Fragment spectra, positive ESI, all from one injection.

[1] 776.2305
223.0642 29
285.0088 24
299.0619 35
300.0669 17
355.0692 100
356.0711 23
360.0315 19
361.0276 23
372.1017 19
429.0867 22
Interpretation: Likely siloxane background ion. This scan alone may not settle the call. Confidence 0.93. Eluted at 10.4 min.

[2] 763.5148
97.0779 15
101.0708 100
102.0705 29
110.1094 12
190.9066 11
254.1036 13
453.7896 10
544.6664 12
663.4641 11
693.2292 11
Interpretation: By mass alone: 101.0708 C4H9N2O+. Eluted at 9.6 min.

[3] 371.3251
91.0585 6
147.1159 10 C11H15+
157.1022 13 C12H13+
171.1175 6 C13H15+
199.1427 8 C10H19N2O2+
268.2623 100 C17H34NO+
269.2693 13
353.9546 6
355.2601 7
355.9534 6
Interpretation: Ion formula probably C21H43N2O3+. Confidence 0.78. Eluted at 6.0 min.

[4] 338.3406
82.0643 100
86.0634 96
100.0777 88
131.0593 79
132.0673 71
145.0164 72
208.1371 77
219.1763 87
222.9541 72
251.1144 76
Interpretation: Ion formula probably C22H44NO+. The call may need more than this one scan. Some main peaks are unassigned, so the spectrum may be mixed. Eluted at 10.3 min.

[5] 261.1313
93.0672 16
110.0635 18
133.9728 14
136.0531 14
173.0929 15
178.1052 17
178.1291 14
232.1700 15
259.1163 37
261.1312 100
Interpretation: Not annotated. Eluted at 10.1 min.

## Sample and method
The study covers: Homo sapiens, Rattus norvegicus
MS platform: maXis
Preparation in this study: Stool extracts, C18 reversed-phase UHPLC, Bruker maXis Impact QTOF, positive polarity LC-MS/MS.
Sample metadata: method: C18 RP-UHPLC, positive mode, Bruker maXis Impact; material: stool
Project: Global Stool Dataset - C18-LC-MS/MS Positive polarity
Keywords: Stool
MassIVE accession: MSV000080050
